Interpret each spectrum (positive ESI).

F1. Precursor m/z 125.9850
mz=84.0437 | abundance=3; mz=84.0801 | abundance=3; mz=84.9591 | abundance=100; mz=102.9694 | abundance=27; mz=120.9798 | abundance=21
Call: Reads as calcium adduct ion (CaC3H4NO2+). Confidence 0.65. Elutes at 5.2 min.

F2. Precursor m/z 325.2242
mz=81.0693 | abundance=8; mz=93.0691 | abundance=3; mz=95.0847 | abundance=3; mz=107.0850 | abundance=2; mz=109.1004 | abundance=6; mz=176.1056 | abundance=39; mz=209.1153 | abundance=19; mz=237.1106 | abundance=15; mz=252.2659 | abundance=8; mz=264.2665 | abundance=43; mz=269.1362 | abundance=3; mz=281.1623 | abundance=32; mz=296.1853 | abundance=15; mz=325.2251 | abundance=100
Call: The ion is C21H29N2O+. Class: Benzene and substituted derivatives. Confidence 0.98. Elutes at 5.3 min.
Peaks: m/z 325.2251 precursor | m/z 296.1853 C19H24N2O+• | m/z 281.1623 C18H21N2O+ | m/z 176.1056 C11H14NO+ | m/z 109.1004 C8H13+ | m/z 107.0850 C8H11+ | m/z 95.0847 C7H11+ | m/z 93.0691 C7H9+ | m/z 81.0693 C6H9+

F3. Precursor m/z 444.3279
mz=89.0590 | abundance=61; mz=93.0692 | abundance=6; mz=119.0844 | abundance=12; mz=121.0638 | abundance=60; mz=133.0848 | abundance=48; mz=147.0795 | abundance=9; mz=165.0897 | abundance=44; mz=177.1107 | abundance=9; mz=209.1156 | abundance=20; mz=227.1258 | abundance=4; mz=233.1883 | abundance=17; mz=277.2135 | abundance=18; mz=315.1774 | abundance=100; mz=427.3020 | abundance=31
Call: [M+NH4]+ of C24H42O6, probably CC(C)(C)CC(C)(C)c1ccc(OCCOCCOCCOCCOCCO)cc1. Class: Benzene and substituted derivatives. Confidence 0.76. Elutes at 5.3 min.
Candidates for C24H42O6 [M+NH4]+, with the chance of each: CC(C)(C)CC(C)(C)c1ccc(OCCOCCOCCOCCOCCO)cc1, p=0.76 | something else, p=0.24
Peaks: m/z 427.3020 C24H43O6+ | m/z 315.1774 C16H27O6+ (piece *c1ccc(OCCOCCOCCOCCOCCO)cc1) | m/z 233.1883 C16H25O+ (piece *CCOc1ccc(C(C)(C)CC(C)(C)C)cc1) | m/z 209.1156 C12H17O3+ | m/z 165.0897 C10H13O2+ | m/z 147.0795 C10H11O+ | m/z 121.0638 C8H9O+ | m/z 119.0844 C9H11+ | m/z 93.0692 C7H9+

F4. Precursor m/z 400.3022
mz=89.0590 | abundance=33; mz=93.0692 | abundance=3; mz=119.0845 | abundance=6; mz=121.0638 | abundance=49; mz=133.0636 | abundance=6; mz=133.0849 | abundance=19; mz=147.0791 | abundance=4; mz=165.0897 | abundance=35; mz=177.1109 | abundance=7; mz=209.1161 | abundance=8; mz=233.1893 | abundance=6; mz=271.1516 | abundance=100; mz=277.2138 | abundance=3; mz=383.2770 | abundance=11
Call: [M+NH4]+ of C22H38O5, probably Triton X-45(n=4), CC(C)(C)CC(C)(C)c1ccc(OCCOCCOCCOCCO)cc1. Class: Benzene and substituted derivatives. Confidence 0.79. Elutes at 5.3 min.
Candidates for C22H38O5 [M+NH4]+, with the chance of each: Triton X-45(n=4), CC(C)(C)CC(C)(C)c1ccc(OCCOCCOCCOCCO)cc1, p=0.79 | something else, p=0.21
Peaks: m/z 383.2770 C22H39O5+ | m/z 271.1516 C14H23O5+ (piece *c1ccc(OCCOCCOCCOCCO)cc1) | m/z 209.1161 C12H17O3+ | m/z 165.0897 C10H13O2+ | m/z 147.0791 C10H11O+ | m/z 133.0636 C9H9O+ | m/z 121.0638 C8H9O+ | m/z 119.0845 C9H11+

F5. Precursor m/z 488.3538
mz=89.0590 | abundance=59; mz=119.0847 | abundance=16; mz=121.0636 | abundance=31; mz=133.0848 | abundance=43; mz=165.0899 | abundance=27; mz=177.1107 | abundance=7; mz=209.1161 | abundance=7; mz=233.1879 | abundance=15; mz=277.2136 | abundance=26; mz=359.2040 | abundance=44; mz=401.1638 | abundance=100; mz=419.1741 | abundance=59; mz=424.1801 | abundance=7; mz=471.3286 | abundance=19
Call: The ion is C26H50NO7+. Class: Benzene and substituted derivatives. Confidence 1.00. Elutes at 5.3 min.
Peaks: m/z 471.3286 C26H47O7+ | m/z 359.2040 C18H31O7+ | m/z 233.1879 C16H25O+ | m/z 209.1161 C12H17O3+ | m/z 165.0899 C10H13O2+ | m/z 121.0636 C8H9O+ | m/z 119.0847 C9H11+

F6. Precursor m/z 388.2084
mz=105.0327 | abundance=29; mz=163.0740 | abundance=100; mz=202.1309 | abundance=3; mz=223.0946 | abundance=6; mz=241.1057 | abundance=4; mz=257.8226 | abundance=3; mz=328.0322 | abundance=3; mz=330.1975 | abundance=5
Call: Ion formula probably C22H30NO5+. Confidence 0.74. Elutes at 5.3 min.
Peaks: m/z 223.0946 C12H15O4+ | m/z 163.0740 C10H11O2+ | m/z 105.0327 C7H5O+

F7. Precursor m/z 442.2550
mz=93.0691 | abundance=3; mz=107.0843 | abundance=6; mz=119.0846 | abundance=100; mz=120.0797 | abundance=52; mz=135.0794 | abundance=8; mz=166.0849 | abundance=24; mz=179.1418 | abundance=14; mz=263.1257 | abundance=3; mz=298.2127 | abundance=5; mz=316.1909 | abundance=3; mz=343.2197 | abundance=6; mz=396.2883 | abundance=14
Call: Ion C26H36NO5+, likely [M+H]+ of C26H35NO5; structure open. Confidence 0.78. Elutes at 5.4 min.
Peaks: m/z 179.1418 C12H19O+ | m/z 166.0849 C9H12NO2+ | m/z 135.0794 C9H11O+ | m/z 120.0797 C8H10N+ | m/z 119.0846 C9H11+ | m/z 107.0843 C8H11+

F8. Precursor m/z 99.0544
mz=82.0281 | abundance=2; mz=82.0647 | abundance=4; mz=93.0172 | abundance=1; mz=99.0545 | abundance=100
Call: Ion C4H7N2O+, likely [M+H]+ of C4H6N2O; structure open. Elutes at 5.4 min.

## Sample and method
Sample origin: Homo sapiens
Instrument: Q Exactive
Sample: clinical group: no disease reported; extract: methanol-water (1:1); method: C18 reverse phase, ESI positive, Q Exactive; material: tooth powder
Data set: phase2 1000 teeth
